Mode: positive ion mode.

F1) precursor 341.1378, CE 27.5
341.138|16 [C20H21O5+ precursor],
323.127|40,
311.127|20,
297.111|15,
296.103|11,
291.101|40,
283.095|7,
279.101|19 [C18H15O3+],
276.078|9,
271.096|17 [C16H15O4+],
270.089|8,
265.086|8 [C17H13O3+],
263.106|17 [C18H15O2+],
259.075|6 [C18H11O2+],
251.107|7 [C17H15O2+],
248.083|18 [C17H12O2+•],
247.075|8,
239.070|7,
236.083|6,
231.080|12 [C17H11O+],
220.087|6,
219.080|14 [C16H11O+],
217.085|30 [C13H13O3+],
211.075|11 [C14H11O2+],
203.085|15 [C16H11+],
199.075|8 [C13H11O2+],
189.091|19 [C12H13O2+],
187.075|53 [C12H11O2+],
175.075|11 [C11H11O2+],
174.067|16 [C11H10O2+•],
172.051|7,
157.065|8 [C11H9O+],
137.060|100 [C8H9O2+],
129.070|13 [C10H9+],
122.036|9,
84.081|9
Annotation: [M+H-H2O]+ of C20H22O6, probably pinoresinol, COc1cc(C2OCC3C(c4ccc(O)c(OC)c4)OCC23)ccc1O. Estimated probability 0.71.
Ranked candidates for C20H22O6 [M+H-H2O]+: pinoresinol, COc1cc(C2OCC3C(c4ccc(O)c(OC)c4)OCC23)ccc1O (0.71); COc1cc(C2c3cc(O)c(OC)cc3CC3C(O)OCC23)ccc1O (0.08); COc1cc(C2c3cc(O)c(OC)cc3C(O)C3COCC23)ccc1O (0.07); not listed (0.14)

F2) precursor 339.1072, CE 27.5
311.127|5,
279.101|4,
219.080|5,
177.054|18 [C10H9O3+],
165.054|3,
151.075|2,
149.060|4 [C9H9O2+],
148.047|3,
147.044|100 [C9H7O2+],
145.028|9 [C9H5O2+],
135.044|2,
121.101|2,
119.049|29 [C8H7O+],
117.034|4 [C8H5O+],
107.085|3,
107.049|2,
105.070|3,
97.029|3,
95.086|3,
95.050|4,
93.070|3,
91.054|16 [C7H7+],
86.097|2,
85.029|3,
84.081|3,
83.049|2,
81.070|4 [C6H9+],
81.034|4 [C5H5O+],
79.055|4 [C6H7+],
72.081|2,
70.066|6,
69.070|3,
69.034|4,
67.055|2,
55.019|2
Annotation: [M+H]+ of C16H18O8; a weak lead is 4-P-Coumaroylquinic acid, O=C(C=Cc1ccc(O)cc1)OC1C(O)CC(O)(C(=O)O)CC1O or something close to it. Estimated probability 0.55.
Ranked candidates for C16H18O8 [M+H]+: O=C(C=Cc1ccc(O)cc1)OC1CC(O)(C(=O)O)CC(O)C1O (0.22); 4-P-Coumaroylquinic acid, O=C(C=Cc1ccc(O)cc1)OC1C(O)CC(O)(C(=O)O)CC1O (0.09); O=C(C=Cc1ccc(O)cc1)OC1(C(=O)O)CC(O)C(O)C(O)C1 (0.04); O=C(C=Cc1ccc(O)cc1)OC(=O)C1(O)CC(O)C(O)C(O)C1 (0.04); not listed (0.61)

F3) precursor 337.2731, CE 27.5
337.273|100 [C21H37O3+ precursor],
263.237|7 [C18H31O+],
245.226|4,
163.148|5 [C12H19+],
161.132|4 [C12H17+],
149.133|6 [C11H17+],
147.117|6 [C11H15+],
137.132|5 [C10H17+],
135.117|7 [C10H15+],
133.101|8 [C10H13+],
123.117|10 [C9H15+],
121.101|10 [C9H13+],
119.086|10 [C9H11+],
111.117|3,
111.080|3,
109.101|28 [C8H13+],
107.086|14 [C8H11+],
105.070|11 [C8H9+],
99.081|3,
97.101|14 [C7H13+],
97.065|7 [C6H9O+],
95.086|75 [C7H11+],
93.070|23 [C7H9+],
91.055|16 [C7H7+],
83.086|26 [C6H11+],
83.049|3,
81.070|93 [C6H9+],
79.055|24 [C6H7+],
71.086|3,
69.071|54 [C5H9+],
67.055|93 [C5H7+],
65.039|3,
57.071|8 [C4H9+],
57.034|27 [C3H5O+],
55.055|39 [C4H7+],
53.039|3
Annotation: Probably MG 18:2, C21H38O4, as [M+H-H2O]+. Estimated probability 0.70.

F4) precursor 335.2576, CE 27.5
335.260|88 [C21H35O3+ precursor],
317.250|11,
261.221|15 [C18H29O+],
243.210|19 [C18H27+],
187.149|6 [C14H19+],
173.132|14 [C13H17+],
163.148|9 [C12H19+],
161.132|9 [C12H17+],
159.117|14 [C12H15+],
157.102|6 [C12H13+],
149.132|9 [C11H17+],
147.117|11 [C11H15+],
145.101|18 [C11H13+],
137.133|5 [C10H17+],
135.117|19 [C10H15+],
133.101|26 [C10H13+],
131.085|26 [C10H11+],
123.117|12 [C9H15+],
121.101|32 [C9H13+],
119.086|22 [C9H11+],
117.070|11 [C9H9+],
109.101|33 [C8H13+],
109.065|6 [C7H9O+],
107.086|43 [C8H11+],
105.070|32 [C8H9+],
95.086|80 [C7H11+],
95.049|9 [C6H7O+],
93.070|69 [C7H9+],
91.055|32 [C7H7+],
83.086|9 [C6H11+],
81.070|100 [C6H9+],
79.055|59 [C6H7+],
69.071|20 [C5H9+],
67.055|100 [C5H7+],
57.034|24 [C3H5O+],
55.055|21 [C4H7+]
Annotation: A weak lead: MG 18:3, C21H36O4, [M+H-H2O]+. Estimated probability 0.59.

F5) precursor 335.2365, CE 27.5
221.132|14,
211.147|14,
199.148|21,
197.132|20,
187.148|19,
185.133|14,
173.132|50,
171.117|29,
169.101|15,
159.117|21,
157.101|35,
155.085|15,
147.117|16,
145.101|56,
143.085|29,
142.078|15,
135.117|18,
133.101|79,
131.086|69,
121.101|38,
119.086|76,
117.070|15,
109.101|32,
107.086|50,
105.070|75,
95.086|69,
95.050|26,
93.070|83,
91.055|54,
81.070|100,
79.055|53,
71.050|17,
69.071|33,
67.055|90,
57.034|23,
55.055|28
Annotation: Small ions: 173.132 C13H17+, 171.117 C13H15+, 169.101 C13H13+, 159.117 C12H15+, 157.101 C12H13+, 155.085 C12H11+, 147.117 C11H15+, 145.101 C11H13+, 143.085 C11H11+, 135.117 C10H15+, 133.101 C10H13+, 131.086 C10H11+, 121.101 C9H13+, 119.086 C9H11+, 117.070 C9H9+, 109.101 C8H13+, 107.086 C8H11+, 105.070 C8H9+, 95.086 C7H11+, 95.050 C6H7O+, 93.070 C7H9+, 91.055 C7H7+, 81.070 C6H9+, 79.055 C6H7+. Commonly read as 91.055 (benzyl or tropylium), though other structures fit.

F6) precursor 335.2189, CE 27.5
335.219|100 [C18H32NaO4+ precursor],
294.242|2,
277.216|5 [C18H29O2+],
195.116|1,
195.099|2 [C9H16NaO3+],
173.132|1 [C13H17+],
169.101|1 [C13H13+],
159.117|1 [C12H15+],
157.101|1 [C12H13+],
149.132|1 [C11H17+],
149.095|1 [C10H13O+],
147.117|1 [C11H15+],
145.102|1 [C11H13+],
143.086|1 [C11H11+],
135.117|1 [C10H15+],
135.080|1 [C9H11O+],
133.101|2 [C10H13+],
131.085|2 [C10H11+],
123.117|1 [C9H15+],
121.101|1 [C9H13+],
119.086|2 [C9H11+],
109.101|2 [C8H13+],
107.086|2 [C8H11+],
105.070|2 [C8H9+],
95.086|3 [C7H11+],
95.050|1 [C6H7O+],
93.070|4 [C7H9+],
91.055|2 [C7H7+],
83.086|1 [C6H11+],
81.070|4 [C6H9+],
79.055|3 [C6H7+],
69.071|2 [C5H9+],
67.055|4 [C5H7+],
57.034|1 [C3H5O+],
56.966|1,
55.055|2 [C4H7+]
Annotation: Likely formula C18H32O4 ([M+Na]+, ion C18H32NaO4+). Estimated probability 0.73.

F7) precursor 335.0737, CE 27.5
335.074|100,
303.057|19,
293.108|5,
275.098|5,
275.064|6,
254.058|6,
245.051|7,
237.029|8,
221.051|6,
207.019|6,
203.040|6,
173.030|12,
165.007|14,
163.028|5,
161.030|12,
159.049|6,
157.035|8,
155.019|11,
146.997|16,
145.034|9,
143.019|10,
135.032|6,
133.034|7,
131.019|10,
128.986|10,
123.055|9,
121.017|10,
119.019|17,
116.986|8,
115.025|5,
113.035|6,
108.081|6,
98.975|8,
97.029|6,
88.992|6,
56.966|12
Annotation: Small ions: 123.055 C6H7N2O+, 113.035 C4H5N2O2+, 108.081 C7H10N+, 97.029 C5H5O2+.

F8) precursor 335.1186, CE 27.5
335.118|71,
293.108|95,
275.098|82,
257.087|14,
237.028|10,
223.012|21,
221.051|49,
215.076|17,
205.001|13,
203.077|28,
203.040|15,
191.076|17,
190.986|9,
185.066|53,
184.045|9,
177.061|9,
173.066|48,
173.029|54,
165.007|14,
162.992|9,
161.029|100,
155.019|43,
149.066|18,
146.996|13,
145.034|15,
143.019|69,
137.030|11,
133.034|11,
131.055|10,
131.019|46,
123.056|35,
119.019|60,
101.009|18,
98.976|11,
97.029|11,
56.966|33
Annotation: Neutral losses: C2H2O to 293.108, C2H4O2 to 275.098, C5H8O4 to 203.077, C6H10O5 to 173.066. Small ions: 123.056 C6H7N2O+, 97.029 C5H5O2+.

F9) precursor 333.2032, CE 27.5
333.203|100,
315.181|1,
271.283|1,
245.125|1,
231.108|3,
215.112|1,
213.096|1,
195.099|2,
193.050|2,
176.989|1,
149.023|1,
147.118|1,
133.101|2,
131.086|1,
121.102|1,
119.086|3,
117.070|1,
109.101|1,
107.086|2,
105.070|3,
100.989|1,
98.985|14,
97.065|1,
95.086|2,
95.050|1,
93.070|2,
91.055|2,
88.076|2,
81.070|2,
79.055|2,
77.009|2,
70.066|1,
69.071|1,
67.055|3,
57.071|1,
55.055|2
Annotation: Small ions: 133.101 C10H13+, 131.086 C10H11+, 121.102 C9H13+, 119.086 C9H11+, 117.070 C9H9+, 109.101 C8H13+, 107.086 C8H11+, 105.070 C8H9+, 97.065 C6H9O+, 95.086 C7H11+, 95.050 C6H7O+, 93.070 C7H9+, 91.055 C7H7+, 88.076 C4H10NO+, 81.070 C6H9+, 79.055 C6H7+. Commonly read as 91.055 (benzyl or tropylium), though other structures fit.

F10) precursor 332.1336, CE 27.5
332.133|54 [C14H22NO8+ precursor],
315.126|2,
314.123|40 [C14H20NO7+],
170.081|9 [C8H12NO3+],
152.070|70 [C8H10NO2+],
136.075|15 [C8H10NO+],
134.060|9 [C8H8NO+],
124.076|15 [C7H10NO+],
123.068|4,
108.081|100 [C7H10N+],
106.065|5 [C7H8N+],
97.029|4,
85.029|8 [C4H5O2+],
73.029|3,
69.034|6 [C4H5O+],
67.055|3,
61.029|2
Annotation: [M+H]+ of C14H21NO8; a weak lead is Pyridoxine + O-Hex, Cc1ncc(COC2OC(CO)C(O)C(O)C2O)c(CO)c1O or something close to it. Likely class: Pyridines and derivatives. Estimated probability 0.68.
Ranked candidates for C14H21NO8 [M+H]+: Pyridoxine + O-Hex, Cc1ncc(COC2OC(CO)C(O)C(O)C2O)c(CO)c1O (0.24); Cc1ncc(COCC2OC(O)C(O)C(O)C2O)c(CO)c1O (0.06); Cc1ncc(COC2(CO)OC(CO)C(O)C2O)c(CO)c1O (0.04); not listed (0.66)

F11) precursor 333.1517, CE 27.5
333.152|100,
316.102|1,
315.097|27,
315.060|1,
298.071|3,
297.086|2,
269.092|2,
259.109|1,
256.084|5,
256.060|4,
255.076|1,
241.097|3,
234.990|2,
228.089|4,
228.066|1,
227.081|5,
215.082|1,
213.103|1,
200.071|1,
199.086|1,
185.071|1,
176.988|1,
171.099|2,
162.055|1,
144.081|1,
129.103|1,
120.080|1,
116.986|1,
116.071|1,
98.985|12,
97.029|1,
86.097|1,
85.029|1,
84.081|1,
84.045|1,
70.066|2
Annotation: Small ions: 86.097 C5H12N+, 85.029 C4H5O2+.

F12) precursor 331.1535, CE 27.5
313.144|8 [C19H21O4+],
287.128|33 [C17H19O4+],
285.112|13 [C17H17O4+],
281.116|5,
255.101|25 [C16H15O3+],
253.122|9 [C17H17O2+],
253.085|10 [C16H13O3+],
227.106|20 [C15H15O2+],
225.090|8,
223.075|9,
221.095|9,
221.060|7,
210.067|8,
195.080|17 [C14H11O+],
193.101|5 [C15H13+],
193.065|4,
189.091|25 [C12H13O2+],
178.078|5,
176.989|8,
167.085|12 [C13H11+],
165.070|10 [C13H9+],
163.075|18 [C10H11O2+],
161.060|11 [C10H9O2+],
157.065|10 [C11H9O+],
151.075|71 [C9H11O2+],
149.060|11 [C9H9O2+],
137.060|60 [C8H9O2+],
131.049|7 [C9H7O+],
129.070|11 [C10H9+],
122.036|5,
121.065|5 [C8H9O+],
119.049|14 [C8H7O+],
107.050|6 [C7H7O+],
98.985|100,
95.049|5 [C6H7O+],
91.055|23 [C7H7+]
Annotation: Likely formula C19H22O5 ([M+H]+, ion C19H23O5+). Estimated probability 0.86.

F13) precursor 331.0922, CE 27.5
331.092|100 [C16H15N2O6+ precursor],
313.117|1,
313.082|2 [C16H13N2O5+],
303.135|1,
295.072|1,
285.087|4 [C15H13N2O4+],
272.079|6 [C14H12N2O4+•],
271.071|1,
267.076|1 [C15H11N2O3+],
257.092|1 [C14H13N2O3+],
243.112|1,
243.076|1,
242.060|1,
239.081|4 [C14H11N2O2+],
227.037|1,
226.073|5 [C13H10N2O2+•],
225.066|2 [C13H9N2O2+],
213.102|1,
212.091|1,
212.072|1,
211.086|7 [C13H11N2O+],
198.078|2,
197.071|9 [C12H9N2O+],
185.070|1,
184.076|2 [C12H10NO+],
183.092|1,
176.989|2,
175.039|1,
174.992|1,
170.060|1,
169.075|1,
116.995|1,
98.985|23,
81.070|1,
71.059|1
Annotation: Ion formula probably C16H15N2O6+. Estimated probability 0.82.

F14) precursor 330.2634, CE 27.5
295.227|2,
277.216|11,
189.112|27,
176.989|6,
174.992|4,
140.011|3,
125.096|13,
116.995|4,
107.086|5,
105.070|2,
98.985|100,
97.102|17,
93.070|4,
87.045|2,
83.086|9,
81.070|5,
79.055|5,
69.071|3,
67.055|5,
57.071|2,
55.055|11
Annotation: Likely formula C18H32O4 ([M+NH4]+, ion C18H36NO4+). Some main peaks are unassigned, so the spectrum may be mixed.

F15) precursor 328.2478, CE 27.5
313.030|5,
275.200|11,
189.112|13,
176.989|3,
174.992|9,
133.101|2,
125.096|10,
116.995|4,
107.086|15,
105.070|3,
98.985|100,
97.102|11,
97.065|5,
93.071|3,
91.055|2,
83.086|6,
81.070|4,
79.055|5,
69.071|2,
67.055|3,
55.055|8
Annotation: The ion is C18H34NO4+. Some main peaks are unassigned, so the spectrum may be mixed.

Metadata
Study organism: Oenanthe javanica
MS platform: Q Exactive
Data set: Reference metabolome of Oenanthe javanica, several tissues, redundant spectra removed
